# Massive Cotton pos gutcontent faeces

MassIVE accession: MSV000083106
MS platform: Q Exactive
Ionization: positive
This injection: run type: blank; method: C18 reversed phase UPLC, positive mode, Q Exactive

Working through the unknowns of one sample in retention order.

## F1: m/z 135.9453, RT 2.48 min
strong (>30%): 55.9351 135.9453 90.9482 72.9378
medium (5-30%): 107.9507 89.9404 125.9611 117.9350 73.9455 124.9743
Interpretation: Likely inorganic or metal-containing ion.

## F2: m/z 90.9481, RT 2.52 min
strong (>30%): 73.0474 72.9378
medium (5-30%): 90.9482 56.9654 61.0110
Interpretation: Likely siloxane background ion. A better scan would help confirm this.

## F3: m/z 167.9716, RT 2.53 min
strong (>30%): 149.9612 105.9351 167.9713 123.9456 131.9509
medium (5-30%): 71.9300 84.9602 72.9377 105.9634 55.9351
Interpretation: Likely inorganic or metal-containing ion.

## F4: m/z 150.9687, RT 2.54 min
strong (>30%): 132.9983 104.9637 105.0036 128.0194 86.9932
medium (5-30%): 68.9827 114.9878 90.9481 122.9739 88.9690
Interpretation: Mass differences fit CO to 122.9739, CH2O2 to 104.9637, C2H4O2 to 90.9481. No formula scored well. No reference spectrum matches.

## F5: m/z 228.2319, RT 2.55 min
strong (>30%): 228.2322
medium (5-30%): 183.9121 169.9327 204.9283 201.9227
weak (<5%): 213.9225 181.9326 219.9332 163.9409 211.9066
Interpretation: Likely inorganic or metal-containing ion.

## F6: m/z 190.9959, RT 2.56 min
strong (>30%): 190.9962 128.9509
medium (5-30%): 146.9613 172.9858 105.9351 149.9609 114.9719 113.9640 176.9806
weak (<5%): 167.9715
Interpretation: Likely inorganic or metal-containing ion.

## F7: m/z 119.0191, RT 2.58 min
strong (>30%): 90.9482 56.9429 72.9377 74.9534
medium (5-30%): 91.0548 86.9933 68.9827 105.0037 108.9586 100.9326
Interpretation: Likely inorganic or metal-containing ion.

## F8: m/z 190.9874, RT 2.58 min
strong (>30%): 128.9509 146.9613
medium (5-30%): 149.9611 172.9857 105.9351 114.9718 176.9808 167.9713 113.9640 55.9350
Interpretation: Likely inorganic or metal-containing ion.

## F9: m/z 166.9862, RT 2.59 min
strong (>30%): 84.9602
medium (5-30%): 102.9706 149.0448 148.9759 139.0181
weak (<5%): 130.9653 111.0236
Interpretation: Likely inorganic or metal-containing ion.

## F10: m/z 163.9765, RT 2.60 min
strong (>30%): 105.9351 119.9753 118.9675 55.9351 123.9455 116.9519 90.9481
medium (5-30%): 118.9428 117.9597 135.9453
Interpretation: Likely inorganic or metal-containing ion.

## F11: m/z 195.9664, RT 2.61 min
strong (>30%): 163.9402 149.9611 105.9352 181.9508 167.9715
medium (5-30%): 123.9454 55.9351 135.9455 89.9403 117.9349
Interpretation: Likely inorganic or metal-containing ion.

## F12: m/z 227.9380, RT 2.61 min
strong (>30%): 183.9121 [C4HCl3NO+ loss of C2H4O] 201.9227 [C4H3Cl3NO2+ loss of C2H2] 169.9329 [C4H3Cl3N+ loss of C2H2O2] 213.9225 [C5H3Cl3NO2+ loss of CH2]
medium (5-30%): 227.9370 [precursor] 209.9276 [C6H3Cl3NO+ loss of H2O] 204.9283 55.9351 196.9201 [C5H2Cl3NO+•] 197.9274 [C5H3Cl3NO+ loss of CH2O]
Interpretation: Ion formula probably C6H5Cl3NO2+.

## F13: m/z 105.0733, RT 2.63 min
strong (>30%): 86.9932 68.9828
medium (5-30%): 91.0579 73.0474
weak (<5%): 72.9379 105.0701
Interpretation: Likely formula C5H12S ([M+H]+, ion C5H13S+). Much of the strong signal is not assigned to this ion.

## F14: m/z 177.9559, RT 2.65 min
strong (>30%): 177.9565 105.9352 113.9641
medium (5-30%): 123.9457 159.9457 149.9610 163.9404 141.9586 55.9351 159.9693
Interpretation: Likely inorganic or metal-containing ion.

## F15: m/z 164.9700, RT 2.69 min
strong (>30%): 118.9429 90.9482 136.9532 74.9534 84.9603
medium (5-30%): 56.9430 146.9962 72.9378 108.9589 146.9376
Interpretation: Likely inorganic or metal-containing ion.

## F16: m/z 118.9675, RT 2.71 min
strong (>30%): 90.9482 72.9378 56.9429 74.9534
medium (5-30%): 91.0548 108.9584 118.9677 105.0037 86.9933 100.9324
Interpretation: Likely inorganic or metal-containing ion.

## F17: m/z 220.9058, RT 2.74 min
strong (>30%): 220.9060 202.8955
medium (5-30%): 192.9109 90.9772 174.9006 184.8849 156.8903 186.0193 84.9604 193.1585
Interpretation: Likely inorganic or metal-containing ion.

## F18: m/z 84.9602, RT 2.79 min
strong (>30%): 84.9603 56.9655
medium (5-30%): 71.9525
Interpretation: Likely inorganic or metal-containing ion.

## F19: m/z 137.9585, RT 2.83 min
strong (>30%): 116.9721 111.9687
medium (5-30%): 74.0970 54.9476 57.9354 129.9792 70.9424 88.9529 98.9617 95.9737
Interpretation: Likely inorganic or metal-containing ion.

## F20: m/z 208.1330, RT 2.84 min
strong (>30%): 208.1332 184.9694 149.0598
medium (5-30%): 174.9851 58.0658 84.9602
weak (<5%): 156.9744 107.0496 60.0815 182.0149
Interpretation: Ion formula probably C12H18NO2+. The call may need more than this one scan.

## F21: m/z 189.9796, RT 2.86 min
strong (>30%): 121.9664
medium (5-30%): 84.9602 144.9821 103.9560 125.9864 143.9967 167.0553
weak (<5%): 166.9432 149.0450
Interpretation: Likely inorganic or metal-containing ion.

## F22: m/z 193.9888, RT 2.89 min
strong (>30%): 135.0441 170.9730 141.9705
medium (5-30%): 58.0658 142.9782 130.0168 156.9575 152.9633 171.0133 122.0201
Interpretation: Likely inorganic or metal-containing ion.

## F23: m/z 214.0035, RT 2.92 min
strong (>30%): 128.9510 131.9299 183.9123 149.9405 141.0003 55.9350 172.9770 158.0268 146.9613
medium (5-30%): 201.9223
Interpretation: Likely inorganic or metal-containing ion.

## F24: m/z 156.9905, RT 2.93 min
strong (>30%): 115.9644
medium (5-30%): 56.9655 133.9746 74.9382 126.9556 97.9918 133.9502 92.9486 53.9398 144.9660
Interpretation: Likely inorganic or metal-containing ion.

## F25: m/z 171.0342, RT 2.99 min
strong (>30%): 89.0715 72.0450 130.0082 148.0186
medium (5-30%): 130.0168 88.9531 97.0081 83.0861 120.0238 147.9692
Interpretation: No formula scored well. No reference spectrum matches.

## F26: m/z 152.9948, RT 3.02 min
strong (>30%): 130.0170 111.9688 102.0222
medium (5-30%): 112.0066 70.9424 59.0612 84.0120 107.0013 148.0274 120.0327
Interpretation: No formula scored well. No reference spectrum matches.

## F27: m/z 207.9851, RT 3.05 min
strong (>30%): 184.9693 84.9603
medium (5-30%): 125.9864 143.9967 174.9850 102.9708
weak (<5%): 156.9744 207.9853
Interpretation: Likely inorganic or metal-containing ion.

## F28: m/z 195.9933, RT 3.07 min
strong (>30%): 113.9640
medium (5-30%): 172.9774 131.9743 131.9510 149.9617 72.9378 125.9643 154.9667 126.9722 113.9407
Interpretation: Likely inorganic or metal-containing ion.

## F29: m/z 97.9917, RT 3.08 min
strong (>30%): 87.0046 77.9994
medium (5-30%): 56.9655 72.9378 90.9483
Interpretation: Likely magnesium adduct ion: MgC2H4NS+.

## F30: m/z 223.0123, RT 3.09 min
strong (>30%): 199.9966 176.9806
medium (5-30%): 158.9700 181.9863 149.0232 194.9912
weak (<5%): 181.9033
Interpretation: Likely metal adduct ion.
